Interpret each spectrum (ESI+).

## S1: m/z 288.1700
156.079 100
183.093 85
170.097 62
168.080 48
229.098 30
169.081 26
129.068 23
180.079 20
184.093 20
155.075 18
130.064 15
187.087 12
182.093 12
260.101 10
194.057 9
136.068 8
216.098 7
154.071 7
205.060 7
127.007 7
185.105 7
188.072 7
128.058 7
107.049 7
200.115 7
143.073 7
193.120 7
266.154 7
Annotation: Ion formula probably C16H22N3O2+. Retention 158 s.

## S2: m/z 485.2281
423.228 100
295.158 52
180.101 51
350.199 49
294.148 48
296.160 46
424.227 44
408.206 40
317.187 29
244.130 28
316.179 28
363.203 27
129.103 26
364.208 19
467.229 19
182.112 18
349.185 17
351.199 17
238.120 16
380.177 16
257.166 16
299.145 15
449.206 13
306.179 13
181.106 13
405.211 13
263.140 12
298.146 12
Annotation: Precursor loses 2 H2O to 449.206. By mass alone: 129.103 C6H13N2O+. Retention 179 s.

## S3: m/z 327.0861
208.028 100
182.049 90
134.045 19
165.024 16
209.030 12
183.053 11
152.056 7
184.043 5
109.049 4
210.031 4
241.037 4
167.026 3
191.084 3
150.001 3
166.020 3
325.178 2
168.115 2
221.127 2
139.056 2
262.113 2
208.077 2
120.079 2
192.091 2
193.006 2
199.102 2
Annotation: [M+H]+ of C11H14N6O4S; best candidate, uncertain: CSc1nc(NC(=O)NC(C(=O)O)C(C)O)c2[nH]cnc2n1. Retention 164 s.
Ranked candidates for C11H14N6O4S [M+H]+: CSc1nc(NC(=O)NC(C(=O)O)C(C)O)c2[nH]cnc2n1, p=52%; not listed, p=48%
Annotated peaks: 208.028 C7H6N5OS+; 184.043 C8H10NO2S+; 182.049 C6H8N5S+; 165.024 C8H7NOS+•; 152.056 C5H6N5O+; 109.049 C3H9O4+

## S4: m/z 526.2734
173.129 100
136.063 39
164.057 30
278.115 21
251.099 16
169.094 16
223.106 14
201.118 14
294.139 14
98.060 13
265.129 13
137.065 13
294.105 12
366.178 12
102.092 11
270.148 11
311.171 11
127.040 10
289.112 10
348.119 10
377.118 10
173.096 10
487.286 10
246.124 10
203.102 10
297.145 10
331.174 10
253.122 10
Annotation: By mass alone: 102.092 C5H12NO+, 98.060 C5H8NO+. Retention 159 s.

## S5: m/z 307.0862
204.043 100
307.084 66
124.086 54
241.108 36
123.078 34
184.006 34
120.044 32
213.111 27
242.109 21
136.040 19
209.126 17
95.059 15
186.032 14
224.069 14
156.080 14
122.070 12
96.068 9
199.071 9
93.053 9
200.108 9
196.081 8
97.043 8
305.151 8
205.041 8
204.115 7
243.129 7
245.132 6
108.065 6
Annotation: C13H15N4O3S+; most likely C13H14N4O3S as [M+H]+. No structure assigned. Retention 156 s.
Ranked candidates for C13H14N4O3S [M+H]+: formylsulfamethin, Cc1cc(NS(=O)(=O)c2ccc(NC=O)cc2)nc(C)n1, p=23%; Cc1cc(C)nc(NS(=O)(=O)c2ccc(NC=O)cc2)n1, p=13%; C=Nc1ccc(S(=O)(=O)Nc2nc(C)cc(C)n2)cc1O (in silico), p=9%; 4-[(4,6-dimethylpyrimidin-2-yl)sulfamoyl]benzamide, Cc1cc(C)nc(NS(=O)(=O)c2ccc(C(N)=O)cc2)n1, p=5%; not listed, p=50%
Annotated peaks: 307.084 C13H15N4O3S+ (precursor); 241.108 C13H13N4O+ (loss of H2O2S); 224.069 C12H8N4O+•; 205.041 C10H9N2OS+; 204.043 C6H10N3O3S+; 186.032 C6H8N3O2S+; 184.006 C7H6NO3S+; 156.080 C11H10N+; 124.086 C6H10N3+; 123.078 C6H9N3+•; 122.070 C6H8N3+; 120.044 C7H6NO+; 108.065 C3H10NO3+; 95.059 C5H7N2+

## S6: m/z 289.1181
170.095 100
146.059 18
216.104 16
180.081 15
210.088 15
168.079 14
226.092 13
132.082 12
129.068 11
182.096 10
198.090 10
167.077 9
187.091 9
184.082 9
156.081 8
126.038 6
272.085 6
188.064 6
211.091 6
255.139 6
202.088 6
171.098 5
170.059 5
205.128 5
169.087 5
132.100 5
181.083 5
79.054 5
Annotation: C15H17N2O4+; most likely C15H16N2O4 as [M+H]+. No structure assigned. A better scan would help confirm this. Retention 138 s.
Ranked candidates for C15H16N2O4 [M+H]+: O=C(O)CCC1NC(C(=O)O)Cc2c1[nH]c1ccccc21, p=10%; O=C(O)CCC1(C(=O)O)NCCc2c1[nH]c1ccccc21, p=3%; not listed, p=87%
Annotated peaks: 210.088 C11H14O4+•; 198.090 C13H12NO+ (loss of C2H5NO3); 182.096 C13H12N+; 180.081 C13H10N+; 170.095 C12H12N+; 170.059 C11H8NO+; 168.079 C9H12O3+•; 156.081 C11H10N+; 146.059 C9H8NO+; 79.054 C6H7+

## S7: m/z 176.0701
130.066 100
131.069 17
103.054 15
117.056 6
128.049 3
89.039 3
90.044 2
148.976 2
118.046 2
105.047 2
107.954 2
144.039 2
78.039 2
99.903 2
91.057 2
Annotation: Ion formula probably C10H10NO2+. The call may need more than this one scan. Retention 200 s.
Ranked candidates for C10H9NO2 [M+H]+: Indole-3-acetic acid, O=C(O)Cc1c[nH]c2ccccc12, p=45%; not listed, p=55%
Annotated peaks: 130.066 C9H8N+ (loss of CH2O2); 103.054 C8H7+ (loss of C2H3NO2)

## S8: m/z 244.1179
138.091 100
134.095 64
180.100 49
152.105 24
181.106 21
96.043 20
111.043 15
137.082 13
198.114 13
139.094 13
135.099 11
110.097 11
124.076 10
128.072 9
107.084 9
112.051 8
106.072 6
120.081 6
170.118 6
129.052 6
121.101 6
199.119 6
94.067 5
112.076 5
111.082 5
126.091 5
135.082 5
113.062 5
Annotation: Ion formula C11H18NO5+; adduct and structure open. A better scan would help confirm this. Retention 169 s.

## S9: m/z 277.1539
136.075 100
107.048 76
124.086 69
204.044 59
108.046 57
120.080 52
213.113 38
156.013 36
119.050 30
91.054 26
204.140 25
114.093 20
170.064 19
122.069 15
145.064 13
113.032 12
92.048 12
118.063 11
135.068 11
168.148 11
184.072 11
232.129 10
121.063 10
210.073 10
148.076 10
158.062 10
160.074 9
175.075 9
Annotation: Tentatively Cyclo(Tyr-Leu), CC(C)CC1NC(=O)C(Cc2ccc(O)cc2)NC1=O or a related isomer (C15H20N2O3, [M+H]+). Retention 157 s.

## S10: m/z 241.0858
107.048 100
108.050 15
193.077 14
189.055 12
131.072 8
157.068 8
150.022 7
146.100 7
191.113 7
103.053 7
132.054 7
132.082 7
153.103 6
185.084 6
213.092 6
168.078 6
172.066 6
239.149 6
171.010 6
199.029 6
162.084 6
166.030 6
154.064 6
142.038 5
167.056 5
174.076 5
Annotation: Ion formula C15H13O3+; adduct and structure open. A better scan would help confirm this. Retention 190 s.
Ranked candidates: Phenoxodiol, Oc1ccc(C2=Cc3ccc(O)cc3OC2)cc1 as [M+H]+, p=24%; 6a,11a-dihydro-6H-[1]benzofuro[3,2-c]chromen-3-ol, Oc1ccc2c(c1)OCC1c3ccccc3OC21 as [M+H]+, p=5%; tetrahydrodaidzein, Oc1ccc(C2COc3cc(O)ccc3C2O)cc1 as [M+H-H2O]+, p=4%; 4-(2H-chromen-3-yl)benzene-1,3-diol, Oc1ccc(C2=Cc3ccccc3OC2)c(O)c1 as [M+H]+, p=3%; not listed, p=64%
Annotated peaks: 189.055 C11H9O3+ (loss of C4H4); 107.048 C7H7O+

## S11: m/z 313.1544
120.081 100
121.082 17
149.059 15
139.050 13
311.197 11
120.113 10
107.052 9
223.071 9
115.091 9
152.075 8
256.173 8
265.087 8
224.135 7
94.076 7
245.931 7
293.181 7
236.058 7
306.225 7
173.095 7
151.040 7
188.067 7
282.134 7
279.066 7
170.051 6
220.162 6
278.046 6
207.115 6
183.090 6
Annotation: Tentatively Phe-Phe, NC(Cc1ccccc1)C(=O)NC(Cc1ccccc1)C(=O)O or a related isomer (C18H20N2O3, [M+H]+). Retention 189 s.
Ranked candidates for C18H20N2O3 [M+H]+: Phe-Phe, NC(Cc1ccccc1)C(=O)NC(Cc1ccccc1)C(=O)O, p=58%; Cc1ccc(NC(=O)NC(Cc2ccccc2)C(=O)O)cc1C, p=5%; not listed, p=37%
Annotated peaks: 173.095 C12H13O+; 149.059 C9H9O2+; 139.050 C6H7N2O2+; 120.081 C8H10N+

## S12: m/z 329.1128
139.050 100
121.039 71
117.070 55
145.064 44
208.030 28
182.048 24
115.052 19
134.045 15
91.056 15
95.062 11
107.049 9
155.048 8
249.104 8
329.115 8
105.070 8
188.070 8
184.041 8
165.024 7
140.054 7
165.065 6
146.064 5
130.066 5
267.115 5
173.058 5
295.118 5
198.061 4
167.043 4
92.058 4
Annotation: By mass alone: 117.070 C9H9+, 107.049 C7H7O+, 105.070 C8H9+. Retention 166 s.

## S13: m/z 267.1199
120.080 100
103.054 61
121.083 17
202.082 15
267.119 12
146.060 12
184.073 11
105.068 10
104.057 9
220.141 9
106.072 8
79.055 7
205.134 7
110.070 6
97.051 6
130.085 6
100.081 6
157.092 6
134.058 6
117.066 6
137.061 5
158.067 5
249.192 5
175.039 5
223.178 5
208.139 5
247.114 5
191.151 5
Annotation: By mass alone: 120.080 C8H10N+, 110.070 C5H8N3+, 103.054 C8H7+, 79.055 C6H7+. Candidate ion formulas, none certain: C10H15N6O3+ (score 0.08, explains 71%). Retention 176 s.

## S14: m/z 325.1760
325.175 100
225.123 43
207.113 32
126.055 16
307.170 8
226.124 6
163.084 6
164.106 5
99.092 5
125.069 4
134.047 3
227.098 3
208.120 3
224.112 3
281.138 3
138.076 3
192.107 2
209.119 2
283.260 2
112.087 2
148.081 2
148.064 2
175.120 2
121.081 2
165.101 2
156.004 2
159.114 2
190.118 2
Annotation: C16H25N2O5+; most likely C16H24N2O5 as [M+H]+. No structure assigned. A better scan would help confirm this. Retention 161 s.
Annotated peaks: 325.175 C16H25N2O5+ (precursor); 281.138 C15H21O5+ (loss of CH4N2); 225.123 C11H17N2O3+; 207.113 C11H15N2O2+; 165.101 C9H13N2O+; 164.106 C10H14NO+; 138.076 C4H12NO4+; 126.055 C6H8NO2+; 99.092 C5H11N2+

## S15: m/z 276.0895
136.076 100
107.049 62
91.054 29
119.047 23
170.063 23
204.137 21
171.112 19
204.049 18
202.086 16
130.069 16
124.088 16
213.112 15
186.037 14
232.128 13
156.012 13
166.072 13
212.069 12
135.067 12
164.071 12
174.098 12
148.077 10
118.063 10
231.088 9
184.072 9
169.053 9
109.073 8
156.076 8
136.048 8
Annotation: Ion formula probably C11H18NO5S+. Retention 156 s.
Annotated peaks: 213.112 C11H17O4+ (loss of HNOS); 186.037 C11H8NS+ (loss of H10O5); 170.063 C8H12NOS+; 169.053 C5H13O4S+; 164.071 C9H10NO2+; 136.076 C8H10NO+; 135.067 C8H9NO+•; 130.069 C6H12NS+; 107.049 C7H7O+; 91.054 C7H7+

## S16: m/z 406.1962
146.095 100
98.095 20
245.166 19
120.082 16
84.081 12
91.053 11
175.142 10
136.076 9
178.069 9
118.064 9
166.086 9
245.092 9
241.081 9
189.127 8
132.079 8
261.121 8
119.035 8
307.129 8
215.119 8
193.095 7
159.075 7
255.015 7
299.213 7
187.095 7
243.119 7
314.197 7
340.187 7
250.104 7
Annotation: C20H28N3O6+; most likely C20H27N3O6 as [M+H]+. No structure assigned. A better scan would help confirm this. Retention 189 s.
Ranked candidates for C20H27N3O6 [M+H]+: Febarbamate, CCCCOCC(CN1C(=O)NC(=O)C(CC)(c2ccccc2)C1=O)OC(N)=O, p=34%; CC(C)(C)OC(=O)N1CC(c2ccccc2)CC1C(=O)NC(CC(N)=O)C(=O)O (in silico), p=4%; not listed, p=62%
Annotated peaks: 340.187 C16H26N3O5+ (loss of C4H2O); 307.129 C15H19N2O5+ (loss of C5H9NO); 245.166 C15H21N2O+; 245.092 C13H13N2O3+; 241.081 C10H13N2O5+; 215.119 C13H15N2O+; 189.127 C13H17O+; 187.095 C9H15O4+; 166.086 C9H12NO2+; 159.075 C6H11N2O3+; 146.095 C10H12N+; 136.076 C8H10NO+; 118.064 C8H8N+; 98.095 C6H12N+; 84.081 C5H10N+

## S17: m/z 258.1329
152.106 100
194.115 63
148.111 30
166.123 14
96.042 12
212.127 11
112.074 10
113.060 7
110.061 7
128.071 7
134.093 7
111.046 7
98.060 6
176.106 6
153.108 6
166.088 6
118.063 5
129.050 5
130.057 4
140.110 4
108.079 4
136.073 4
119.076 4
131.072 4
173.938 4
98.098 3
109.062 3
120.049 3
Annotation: C12H20NO5+; most likely C12H19NO5 as [M+H]+. No structure assigned. Retention 183 s.
Annotated peaks: 212.127 C11H18NO3+ (loss of CH2O2); 176.106 C11H14NO+ (loss of CH6O4); 166.123 C10H16NO+ (loss of C2H4O4); 152.106 C9H14NO+; 148.111 C10H14N+; 128.071 C6H10NO2+; 113.060 C6H9O2+; 110.061 C6H8NO+; 98.060 C5H8NO+

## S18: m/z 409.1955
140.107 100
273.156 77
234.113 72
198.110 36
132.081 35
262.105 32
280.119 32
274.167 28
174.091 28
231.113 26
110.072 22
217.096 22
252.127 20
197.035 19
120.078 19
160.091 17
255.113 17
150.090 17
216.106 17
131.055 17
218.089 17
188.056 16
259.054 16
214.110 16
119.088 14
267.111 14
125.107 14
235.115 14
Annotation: By mass alone: 140.107 C8H14NO+, 132.081 C9H10N+, 125.107 C7H13N2+. Candidate ion formulas, none certain: C19H26N6NaO3+ (score 0.39, explains 92%). Retention 194 s.

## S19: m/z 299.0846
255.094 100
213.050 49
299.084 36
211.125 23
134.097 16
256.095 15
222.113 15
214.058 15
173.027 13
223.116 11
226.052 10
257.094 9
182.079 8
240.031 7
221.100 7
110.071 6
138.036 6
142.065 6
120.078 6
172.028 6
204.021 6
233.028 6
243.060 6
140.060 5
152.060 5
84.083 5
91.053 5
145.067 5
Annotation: Precursor loses CO2 to 255.094. By mass alone: 142.065 C10H8N+, 134.097 C9H12N+, 110.071 C5H8N3+, 91.053 C7H7+. Retention 187 s.

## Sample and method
Organism or sample type: Mus musculus
MS platform: impact
This injection: method: C18 RP-UHPLC, Bruker Maxis Impact, positive ESI; extract: methanol-water (1:1); material: caecum tissue; health: healthy
Project: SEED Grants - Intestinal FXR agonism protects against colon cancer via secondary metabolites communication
